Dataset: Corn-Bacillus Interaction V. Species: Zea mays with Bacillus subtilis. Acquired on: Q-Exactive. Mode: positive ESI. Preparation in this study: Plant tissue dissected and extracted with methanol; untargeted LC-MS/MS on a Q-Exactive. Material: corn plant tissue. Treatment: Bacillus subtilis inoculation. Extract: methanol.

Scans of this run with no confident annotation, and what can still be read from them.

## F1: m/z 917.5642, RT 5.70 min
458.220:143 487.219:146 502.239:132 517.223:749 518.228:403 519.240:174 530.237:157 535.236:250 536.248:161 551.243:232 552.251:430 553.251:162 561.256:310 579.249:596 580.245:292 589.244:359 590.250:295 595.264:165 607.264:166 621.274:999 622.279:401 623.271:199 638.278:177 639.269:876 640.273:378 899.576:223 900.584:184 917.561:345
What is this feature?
Not annotated.

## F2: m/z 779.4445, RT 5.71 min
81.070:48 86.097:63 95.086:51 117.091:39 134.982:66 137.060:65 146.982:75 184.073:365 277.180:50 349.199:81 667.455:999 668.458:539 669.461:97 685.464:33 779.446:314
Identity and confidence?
Fragments with one fitting formula: 95.086 C7H11+, 86.097 C5H12N+.

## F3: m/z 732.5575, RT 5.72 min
79.055:82[C6H7+] 81.070:407[C6H9+] 83.086:160[C6H11+] 85.101:102[C6H13+] 93.070:128[C7H9+] 95.086:417[C7H11+] 97.101:81[C7H13+] 107.086:91[C8H11+] 109.101:236[C8H13+] 117.091:67[C6H13O2+] 121.101:95[C9H13+] 123.117:121[C9H15+] 134.982:825 135.117:98[C10H15+] 137.060:104[C8H9O2+] 169.026:223[C4H10O5P+] 277.179:86[C17H25O3+] 447.346:73 574.489:82 575.503:999[C37H67O4+ (C3H12NO4P lost)] 576.507:571 577.510:126 589.444:74 599.504:125[C39H67O4+ (CH12NO4P lost)] 602.523:109 603.525:64 621.486:758[C34H70O7P+ (C6H9NO lost)] 622.490:241
Annotation?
Best ion formula, uncertain: C40H79NO8P+.

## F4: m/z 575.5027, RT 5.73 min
79.054:124[C6H7+] 81.070:717[C6H9+] 82.074:50 83.086:237[C6H11+] 85.101:206[C6H13+] 91.054:86[C7H7+] 93.070:176[C7H9+] 95.086:846[C7H11+] 96.089:76 97.101:142[C7H13+] 105.070:77[C8H9+] 107.086:125[C8H11+] 109.101:404[C8H13+] 110.105:39 111.117:44[C8H15+] 119.085:75[C9H11+] 121.101:117[C9H13+] 123.117:225[C9H15+] 133.101:87[C10H13+] 135.117:78[C10H15+] 137.133:100[C10H17+] 147.117:60[C11H15+] 149.133:57[C11H17+] 161.133:53[C12H17+] 239.237:86[C16H31O+] 263.237:83[C18H31O+] 447.348:122[C28H47O4+ (C9H20 lost)] 575.504:999[precursor]
Best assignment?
Best ion formula, uncertain: C37H67O4+.

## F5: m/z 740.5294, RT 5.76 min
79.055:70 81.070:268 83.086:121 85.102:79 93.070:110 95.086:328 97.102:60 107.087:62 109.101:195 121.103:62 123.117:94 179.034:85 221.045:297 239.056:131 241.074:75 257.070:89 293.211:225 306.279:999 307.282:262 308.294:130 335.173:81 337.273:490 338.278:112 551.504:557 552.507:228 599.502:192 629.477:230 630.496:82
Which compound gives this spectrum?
Fragments with one fitting formula: 123.117 C9H15+, 109.101 C8H13+, 95.086 C7H11+, 93.070 C7H9+, 85.102 C6H13+, 83.086 C6H11+, 81.070 C6H9+, 79.055 C6H7+.

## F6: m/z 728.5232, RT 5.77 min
79.054:105[C6H7+] 81.070:441[C6H9+] 83.086:98[C6H11+] 91.054:63[C7H7+] 93.070:162[C7H9+] 95.086:433[C7H11+] 97.101:61[C7H13+] 105.070:49[C8H9+] 107.086:119[C8H11+] 109.101:209[C8H13+] 113.000:52[CH6O4P+] 119.086:64[C9H11+] 121.101:126[C9H13+] 123.117:114[C9H15+] 133.101:76[C10H13+] 135.117:88[C10H15+] 147.117:62[C11H15+] 149.133:61[C11H17+] 161.133:50[C12H17+] 169.026:162[C4H10O5P+] 263.237:97[C18H31O+] 337.274:56[C21H37O3+] 447.347:50[C28H47O4+] 573.488:228[C37H65O4+ (C3H10NO4P lost)] 575.503:124[C37H67O4+ (C3H8NO4P lost)] 599.504:999[C39H67O4+ (CH8NO4P lost)] 600.507:539 601.515:207
What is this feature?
Best ion formula, uncertain: C40H75NO8P+.

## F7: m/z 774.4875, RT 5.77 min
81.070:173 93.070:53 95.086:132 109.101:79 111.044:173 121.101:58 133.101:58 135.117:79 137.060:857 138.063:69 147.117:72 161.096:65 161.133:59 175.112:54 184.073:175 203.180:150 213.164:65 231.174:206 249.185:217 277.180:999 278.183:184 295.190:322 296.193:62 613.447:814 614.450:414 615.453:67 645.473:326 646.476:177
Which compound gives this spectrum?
Fragments with one fitting formula: 161.133 C12H17+, 147.117 C11H15+, 135.117 C10H15+, 133.101 C10H13+, 121.101 C9H13+, 109.101 C8H13+, 95.086 C7H11+, 93.070 C7H9+, 81.070 C6H9+.

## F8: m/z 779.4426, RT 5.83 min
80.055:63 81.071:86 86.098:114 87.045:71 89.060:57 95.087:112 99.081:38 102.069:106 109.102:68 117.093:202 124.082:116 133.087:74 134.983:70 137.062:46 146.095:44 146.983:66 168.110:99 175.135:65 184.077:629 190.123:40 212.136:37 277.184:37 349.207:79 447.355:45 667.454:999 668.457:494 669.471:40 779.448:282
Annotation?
Fragments with one fitting formula: 109.102 C8H13+, 89.060 C4H9O2+, 87.045 C4H7O2+.
